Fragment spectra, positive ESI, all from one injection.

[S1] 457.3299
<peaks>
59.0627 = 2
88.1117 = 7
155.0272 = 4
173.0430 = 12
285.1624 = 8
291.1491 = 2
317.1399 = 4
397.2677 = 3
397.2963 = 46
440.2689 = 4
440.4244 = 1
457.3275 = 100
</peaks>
Best ion formula, uncertain: C27H46NaO4+. Another ion of the same compound would help confirm this. Retention 269 s.

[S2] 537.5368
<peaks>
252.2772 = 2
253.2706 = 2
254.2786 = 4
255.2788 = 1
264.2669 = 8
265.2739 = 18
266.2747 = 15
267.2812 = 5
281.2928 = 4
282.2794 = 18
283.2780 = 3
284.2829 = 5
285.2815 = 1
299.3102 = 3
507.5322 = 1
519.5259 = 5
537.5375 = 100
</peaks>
Best ion formula, uncertain: C34H69N2O2+. Retention 426 s.

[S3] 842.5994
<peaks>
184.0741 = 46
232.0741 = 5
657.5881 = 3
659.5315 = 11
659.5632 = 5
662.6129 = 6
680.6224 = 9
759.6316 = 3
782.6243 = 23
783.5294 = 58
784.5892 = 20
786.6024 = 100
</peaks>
Best ion formula, uncertain: C48H86NNaO7P+. Another ion of the same compound would help confirm this. Retention 425 s.

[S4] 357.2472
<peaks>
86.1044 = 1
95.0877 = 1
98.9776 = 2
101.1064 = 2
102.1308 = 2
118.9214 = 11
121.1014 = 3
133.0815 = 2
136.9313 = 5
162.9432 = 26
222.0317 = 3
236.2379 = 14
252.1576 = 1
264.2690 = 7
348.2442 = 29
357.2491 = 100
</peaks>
Fragments with one fitting formula: 121.1014 C9H13+, 101.1064 C5H13N2+. Formula: undetermined. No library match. Retention 304 s.

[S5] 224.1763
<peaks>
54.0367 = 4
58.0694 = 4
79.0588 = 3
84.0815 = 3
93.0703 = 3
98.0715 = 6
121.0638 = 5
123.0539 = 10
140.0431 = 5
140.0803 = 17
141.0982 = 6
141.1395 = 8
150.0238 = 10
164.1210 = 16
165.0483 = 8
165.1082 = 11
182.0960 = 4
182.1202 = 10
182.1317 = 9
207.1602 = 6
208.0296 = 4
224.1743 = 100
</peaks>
Fragments with one fitting formula: 141.1395 C8H17N2+, 93.0703 C7H9+, 84.0815 C5H10N+. Often a marker: 84.0815 (lysine or pipecolate immonium); isomers are possible. Formula: undetermined. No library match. Retention 215 s.

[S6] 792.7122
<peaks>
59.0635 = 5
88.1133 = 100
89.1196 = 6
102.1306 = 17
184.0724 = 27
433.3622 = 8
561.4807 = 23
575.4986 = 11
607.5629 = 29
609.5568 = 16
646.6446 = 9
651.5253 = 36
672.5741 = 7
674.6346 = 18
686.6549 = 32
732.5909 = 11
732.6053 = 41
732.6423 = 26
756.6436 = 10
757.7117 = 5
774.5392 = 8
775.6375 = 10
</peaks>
Best ion formula, uncertain: C49H94NO6+. This scan alone may not settle the call. Retention 538 s.

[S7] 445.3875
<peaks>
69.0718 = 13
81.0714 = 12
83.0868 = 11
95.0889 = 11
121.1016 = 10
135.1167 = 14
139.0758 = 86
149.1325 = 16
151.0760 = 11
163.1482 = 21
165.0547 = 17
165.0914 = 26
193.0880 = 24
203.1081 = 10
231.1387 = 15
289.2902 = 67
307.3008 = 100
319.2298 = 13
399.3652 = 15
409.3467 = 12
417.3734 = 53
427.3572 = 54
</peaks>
Fragments with one fitting formula: 163.1482 C12H19+, 149.1325 C11H17+, 135.1167 C10H15+, 121.1016 C9H13+. Formula: undetermined. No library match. Retention 352 s.

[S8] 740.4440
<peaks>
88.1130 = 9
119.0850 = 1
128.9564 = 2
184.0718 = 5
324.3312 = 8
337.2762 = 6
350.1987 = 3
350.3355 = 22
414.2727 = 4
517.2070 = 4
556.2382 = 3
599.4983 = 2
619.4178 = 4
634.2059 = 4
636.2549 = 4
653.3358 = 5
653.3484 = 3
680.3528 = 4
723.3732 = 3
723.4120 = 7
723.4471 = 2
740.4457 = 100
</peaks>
Fragments with one fitting formula: 119.0850 C9H11+, 88.1130 C5H14N+. Formula: undetermined. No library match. Retention 272 s.

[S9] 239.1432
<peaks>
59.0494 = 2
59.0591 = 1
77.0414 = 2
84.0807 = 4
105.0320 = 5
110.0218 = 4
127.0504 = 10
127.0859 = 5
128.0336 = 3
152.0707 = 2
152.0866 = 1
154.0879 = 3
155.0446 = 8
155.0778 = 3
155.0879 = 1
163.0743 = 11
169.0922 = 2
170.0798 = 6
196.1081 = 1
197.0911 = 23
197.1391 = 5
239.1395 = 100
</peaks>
Fragments with one fitting formula: 59.0494 C3H7O+. Formula: undetermined. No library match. Retention 233 s.

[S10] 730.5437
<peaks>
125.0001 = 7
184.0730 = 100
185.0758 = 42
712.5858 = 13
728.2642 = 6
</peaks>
Best ion formula, uncertain: C40H77NO8P+. Class: Glycerophospholipids. Retention 358 s.
Peaks: 125.0001 = C2H6O4P+; 184.0730 = C5H15NO4P+

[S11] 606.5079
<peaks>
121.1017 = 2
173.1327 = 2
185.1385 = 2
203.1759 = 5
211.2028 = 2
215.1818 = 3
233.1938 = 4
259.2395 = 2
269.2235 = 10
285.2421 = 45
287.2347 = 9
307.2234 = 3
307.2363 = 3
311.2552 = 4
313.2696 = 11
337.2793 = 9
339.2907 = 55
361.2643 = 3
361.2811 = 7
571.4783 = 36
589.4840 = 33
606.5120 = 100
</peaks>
Ion C37H68NO5+, likely [M+NH4]+ of C37H64O5; structure open. Class: Glycerolipids. This scan alone may not settle the call. Retention 416 s.
Peaks: 285.2421 = C17H33O3+; 339.2907 = C21H39O3+; 589.4840 = C37H65O5+ (NH3 lost); 606.5120 = C37H68NO5+ precursor

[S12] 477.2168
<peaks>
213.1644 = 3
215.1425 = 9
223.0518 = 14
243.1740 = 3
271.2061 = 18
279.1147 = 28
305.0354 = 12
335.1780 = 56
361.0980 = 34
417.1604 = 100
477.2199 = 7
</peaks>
Formula candidates: C31H29N2O3+ (score 0.10, explains 89%). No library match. Retention 276 s.

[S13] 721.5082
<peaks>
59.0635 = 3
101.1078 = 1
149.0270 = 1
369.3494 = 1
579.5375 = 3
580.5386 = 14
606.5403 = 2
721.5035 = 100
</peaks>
Best ion formula, uncertain: C44H70N2O4P+. Another ion of the same compound would help confirm this. Retention 476 s.

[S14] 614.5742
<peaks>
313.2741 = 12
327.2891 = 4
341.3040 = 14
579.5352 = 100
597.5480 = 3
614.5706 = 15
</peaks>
Ion C37H76NO5+, likely [M+NH4]+ of C37H72O5; structure open. Class: Glycerolipids. Retention 503 s.
Peaks: 313.2741 = C19H37O3+; 341.3040 = C21H41O3+; 579.5352 = C37H71O4+ (H2O + NH3 lost); 614.5706 = C37H76NO5+ precursor

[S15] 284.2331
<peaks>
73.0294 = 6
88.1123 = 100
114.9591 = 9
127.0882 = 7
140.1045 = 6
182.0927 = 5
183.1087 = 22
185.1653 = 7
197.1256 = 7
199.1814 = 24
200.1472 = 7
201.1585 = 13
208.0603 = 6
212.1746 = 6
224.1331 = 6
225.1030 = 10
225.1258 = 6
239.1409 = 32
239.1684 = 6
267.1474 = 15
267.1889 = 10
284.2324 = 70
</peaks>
Fragments with one fitting formula: 88.1123 C5H14N+, 73.0294 C3H5O2+. Formula: undetermined. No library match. Retention 299 s.

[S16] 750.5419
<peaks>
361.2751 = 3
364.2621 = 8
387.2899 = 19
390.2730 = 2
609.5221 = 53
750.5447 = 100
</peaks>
Ion formula C43H77NO7P+; adduct and structure open. Retention 398 s.

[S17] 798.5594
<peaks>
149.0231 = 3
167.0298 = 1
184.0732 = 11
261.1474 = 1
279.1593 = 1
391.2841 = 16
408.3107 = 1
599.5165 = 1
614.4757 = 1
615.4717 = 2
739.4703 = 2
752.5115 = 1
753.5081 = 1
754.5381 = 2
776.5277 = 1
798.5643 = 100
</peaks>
Likely the lipid PC 36:4;O (C44H80NO9P, [M+H]+). Retention 328 s.
Peaks: 149.0231 = C8H5O3+; 184.0732 = C5H15NO4P+; 261.1474 = C16H21O3+; 279.1593 = C16H23O4+; 391.2841 = C24H39O4+; 753.5081 = C42H74O9P+ (C2H7N lost); 754.5381 = C42H77NO8P+ (C2H4O lost); 798.5643 = C44H81NO9P+ precursor

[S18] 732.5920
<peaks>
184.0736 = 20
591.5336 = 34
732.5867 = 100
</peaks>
Ion C41H83NO7P+, likely [M+H]+ of C41H82NO7P; structure open. Class: Glycerophospholipids. Retention 421 s.
Peaks: 184.0736 = C5H15NO4P+; 591.5336 = C38H71O4+; 732.5867 = C41H83NO7P+ precursor

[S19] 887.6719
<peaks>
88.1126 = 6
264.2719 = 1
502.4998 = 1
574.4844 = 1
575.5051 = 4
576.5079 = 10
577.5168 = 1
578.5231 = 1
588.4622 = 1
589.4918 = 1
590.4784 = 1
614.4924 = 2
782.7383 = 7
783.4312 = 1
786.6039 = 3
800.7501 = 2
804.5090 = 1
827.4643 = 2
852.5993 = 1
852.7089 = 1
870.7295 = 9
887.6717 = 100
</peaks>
Best ion formula, uncertain: C55H92NaO7+. Another ion of the same compound would help confirm this. Retention 562 s.

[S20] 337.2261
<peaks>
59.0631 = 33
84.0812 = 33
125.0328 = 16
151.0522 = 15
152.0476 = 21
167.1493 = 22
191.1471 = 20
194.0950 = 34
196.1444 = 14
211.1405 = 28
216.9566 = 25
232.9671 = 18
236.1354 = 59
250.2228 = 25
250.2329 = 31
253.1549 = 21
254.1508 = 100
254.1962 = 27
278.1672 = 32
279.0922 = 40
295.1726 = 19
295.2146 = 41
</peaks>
Losses from the precursor: C2H2O to 295.2146. Fragments with one fitting formula: 84.0812 C5H10N+. Often a marker: 84.0812 (lysine or pipecolate immonium); isomers are possible. Formula: undetermined. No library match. Retention 220 s.

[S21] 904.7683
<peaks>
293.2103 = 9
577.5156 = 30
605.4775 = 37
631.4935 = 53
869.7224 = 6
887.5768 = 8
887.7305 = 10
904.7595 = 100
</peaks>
Best ion formula, uncertain: C55H102NO8+. Retention 537 s.
Peaks: 293.2103 = C18H29O3+; 577.5156 = C37H69O4+; 605.4775 = C37H65O6+; 631.4935 = C39H67O6+; 869.7224 = C55H97O7+ (H2O + NH3 lost); 887.7305 = C55H99O8+ (NH3 lost); 904.7595 = C55H102NO8+ precursor

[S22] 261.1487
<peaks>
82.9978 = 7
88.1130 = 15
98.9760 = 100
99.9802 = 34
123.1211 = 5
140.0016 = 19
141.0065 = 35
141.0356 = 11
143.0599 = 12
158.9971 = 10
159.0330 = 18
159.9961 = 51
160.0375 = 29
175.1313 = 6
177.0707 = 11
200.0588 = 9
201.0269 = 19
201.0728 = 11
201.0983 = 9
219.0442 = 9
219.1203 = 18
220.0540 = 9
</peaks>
Fragments with one fitting formula: 88.1130 C5H14N+. Formula: undetermined. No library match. Retention 528 s.

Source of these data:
Organism or sample type: Homo sapiens
Sample metadata: treatment: rest; material: plasma; method: reversed-phase LC-MS, positive mode, QTOF; clinical group: scleroderma, low risk of PAH
Study: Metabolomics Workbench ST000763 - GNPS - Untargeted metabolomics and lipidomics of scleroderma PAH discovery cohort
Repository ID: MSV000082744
